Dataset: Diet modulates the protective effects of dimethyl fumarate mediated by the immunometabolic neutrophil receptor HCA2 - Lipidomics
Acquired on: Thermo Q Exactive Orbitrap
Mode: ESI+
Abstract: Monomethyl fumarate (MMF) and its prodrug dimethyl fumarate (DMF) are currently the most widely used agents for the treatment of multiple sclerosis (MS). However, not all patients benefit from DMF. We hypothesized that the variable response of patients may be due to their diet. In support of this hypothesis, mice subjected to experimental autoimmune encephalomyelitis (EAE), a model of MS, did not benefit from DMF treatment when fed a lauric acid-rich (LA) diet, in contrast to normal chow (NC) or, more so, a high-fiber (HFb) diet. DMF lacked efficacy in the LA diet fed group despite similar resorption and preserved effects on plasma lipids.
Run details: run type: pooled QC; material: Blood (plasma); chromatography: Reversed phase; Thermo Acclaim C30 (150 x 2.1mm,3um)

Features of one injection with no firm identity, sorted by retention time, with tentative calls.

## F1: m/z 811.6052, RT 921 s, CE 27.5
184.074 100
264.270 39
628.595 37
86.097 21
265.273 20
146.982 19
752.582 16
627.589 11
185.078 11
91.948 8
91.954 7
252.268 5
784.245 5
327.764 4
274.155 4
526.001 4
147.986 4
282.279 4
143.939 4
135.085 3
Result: Likely the lipid PC 38:4 (C46H84NO8P, [M+H]+). The selected precursor is its M+1 isotope peak. The spectrum may be mixed.

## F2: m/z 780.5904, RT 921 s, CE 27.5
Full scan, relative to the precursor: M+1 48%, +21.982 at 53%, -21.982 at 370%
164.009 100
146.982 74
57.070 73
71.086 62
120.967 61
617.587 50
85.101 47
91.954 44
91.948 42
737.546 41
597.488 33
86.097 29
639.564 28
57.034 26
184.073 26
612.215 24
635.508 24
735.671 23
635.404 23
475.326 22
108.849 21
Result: Best ion formula, uncertain: C43H84NNaO7P+. Class: Glycerophospholipids.
Assigned peaks: 57.034 C3H5O+; 57.070 C4H9+; 71.086 C5H11+; 85.101 C6H13+; 86.097 C5H12N+; 146.982 C2H5NaO4P+; 164.009 C2H8NNaO4P+; 737.546 C41H79NaO7P+ (loss of C2H5N)

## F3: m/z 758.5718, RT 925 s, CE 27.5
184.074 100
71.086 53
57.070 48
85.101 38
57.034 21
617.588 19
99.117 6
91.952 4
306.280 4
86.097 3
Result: Best ion formula, uncertain: C42H81NO8P+. The spectrum may be mixed.
Assigned peaks: 57.034 C3H5O+; 57.070 C4H9+; 71.086 C5H11+; 85.101 C6H13+; 99.117 C7H15+; 184.074 C5H15NO4P+; 617.588 C41H77O3+ (loss of CH4NO5P)

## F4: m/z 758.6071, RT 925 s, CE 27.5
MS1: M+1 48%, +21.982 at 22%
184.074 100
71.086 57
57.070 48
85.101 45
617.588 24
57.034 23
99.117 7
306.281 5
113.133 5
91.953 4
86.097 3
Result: Best ion formula, uncertain: C43H85NO7P+. Class: Glycerophospholipids. This ion alone may not settle the call.
Assigned peaks: 57.034 C3H5O+; 57.070 C4H9+; 71.086 C5H11+; 85.101 C6H13+; 99.117 C7H15+; 113.133 C8H17+; 184.074 C5H15NO4P+; 306.281 C20H36NO+; 617.588 C41H77O3+ (loss of C2H8NO4P)

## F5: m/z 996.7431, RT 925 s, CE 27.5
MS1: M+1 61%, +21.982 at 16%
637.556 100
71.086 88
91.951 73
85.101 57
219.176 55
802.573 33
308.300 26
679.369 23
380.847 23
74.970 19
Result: Low-mass fragments fit 85.101 C6H13+, 71.086 C5H11+. No confident formula. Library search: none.

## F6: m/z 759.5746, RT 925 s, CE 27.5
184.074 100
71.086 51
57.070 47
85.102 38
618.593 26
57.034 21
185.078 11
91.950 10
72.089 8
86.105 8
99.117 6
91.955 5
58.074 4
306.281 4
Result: Low-mass fragments fit 99.117 C7H15+, 85.102 C6H13+, 71.086 C5H11+, 57.070 C4H9+, 57.034 C3H5O+. No confident formula. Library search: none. The spectrum may be mixed.

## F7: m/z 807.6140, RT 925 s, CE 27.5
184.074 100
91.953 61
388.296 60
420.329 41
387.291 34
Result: Best ion formula, uncertain: C47H85NO7P+. The selected precursor is its M+1 isotope peak. The spectrum may be mixed.

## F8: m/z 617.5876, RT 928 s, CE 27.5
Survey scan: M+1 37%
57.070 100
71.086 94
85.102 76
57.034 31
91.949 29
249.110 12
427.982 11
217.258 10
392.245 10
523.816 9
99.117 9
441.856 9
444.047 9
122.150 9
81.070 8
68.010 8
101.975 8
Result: Formula candidates: C41H77O3+ (53% of fragment height). Top candidate: [M+H]+ of C41H76O3. Under C41H77O3+: main product ions: 99.117 C7H15+, 85.102 C6H13+, 81.070 C6H9+, 71.086 C5H11+, 57.070 C4H9+, 57.034 C3H5O+. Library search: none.

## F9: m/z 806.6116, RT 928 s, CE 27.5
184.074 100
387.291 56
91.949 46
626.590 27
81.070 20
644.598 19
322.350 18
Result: Best ion formula, uncertain: C47H85NO7P+. A better scan would help confirm this. The spectrum may be mixed.
Assigned peaks: 81.070 C6H9+; 184.074 C5H15NO4P+; 322.350 C22H44N+; 387.291 C25H39O3+; 626.590 C42H76NO2+ (loss of C5H9O5P); 644.598 C42H78NO3+ (loss of C5H7O4P)

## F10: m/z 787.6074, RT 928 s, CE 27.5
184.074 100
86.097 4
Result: Ion formula C44H85NO8P+; adduct and structure open. Class: Glycerophospholipids. The selected precursor is its M+1 isotope peak. The spectrum may be mixed.

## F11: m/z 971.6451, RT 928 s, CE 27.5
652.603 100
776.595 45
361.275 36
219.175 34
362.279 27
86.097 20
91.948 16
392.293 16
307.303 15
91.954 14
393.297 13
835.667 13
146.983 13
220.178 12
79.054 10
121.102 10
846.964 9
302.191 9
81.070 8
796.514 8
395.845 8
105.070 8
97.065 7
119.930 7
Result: Low-mass fragments fit 121.102 C9H13+, 105.070 C8H9+, 86.097 C5H12N+, 81.070 C6H9+, 79.054 C6H7+. Often a marker: 86.097 (leucine or isoleucine immonium); isomers are possible. No confident formula. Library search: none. The spectrum may be mixed.

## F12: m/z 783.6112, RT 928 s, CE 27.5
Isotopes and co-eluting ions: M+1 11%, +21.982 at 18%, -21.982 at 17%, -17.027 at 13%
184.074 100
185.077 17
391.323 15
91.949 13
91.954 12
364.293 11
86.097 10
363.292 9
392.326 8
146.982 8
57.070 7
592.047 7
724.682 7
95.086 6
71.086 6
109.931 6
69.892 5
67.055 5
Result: Ion formula C45H85NO7P+; adduct and structure open. Class: Glycerophospholipids. The selected precursor is its M+1 isotope peak.

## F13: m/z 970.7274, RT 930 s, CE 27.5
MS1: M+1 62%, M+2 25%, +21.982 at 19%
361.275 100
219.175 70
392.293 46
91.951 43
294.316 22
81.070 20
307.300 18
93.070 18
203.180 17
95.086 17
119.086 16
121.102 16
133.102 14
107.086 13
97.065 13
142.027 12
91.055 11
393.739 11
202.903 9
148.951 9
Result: Low-mass fragments fit 133.102 C10H13+, 121.102 C9H13+, 119.086 C9H11+, 107.086 C8H11+, 95.086 C7H11+, 93.070 C7H9+, 91.055 C7H7+, 81.070 C6H9+. No confident formula. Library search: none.

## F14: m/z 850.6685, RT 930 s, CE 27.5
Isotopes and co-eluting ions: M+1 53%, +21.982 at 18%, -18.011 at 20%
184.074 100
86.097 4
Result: Likely formula C50H92NO7P ([M+H]+, ion C50H93NO7P+).
Assigned peaks: 184.074 C5H15NO4P+

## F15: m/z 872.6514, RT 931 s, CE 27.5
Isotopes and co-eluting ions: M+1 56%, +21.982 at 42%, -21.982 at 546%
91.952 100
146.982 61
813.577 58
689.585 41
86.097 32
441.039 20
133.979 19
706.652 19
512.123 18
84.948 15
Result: Best ion formula, uncertain: C50H92NNaO7P+.
Assigned peaks: 86.097 C5H12N+; 146.982 C2H5NaO4P+; 813.577 C47H83NaO7P+ (loss of C3H9N)
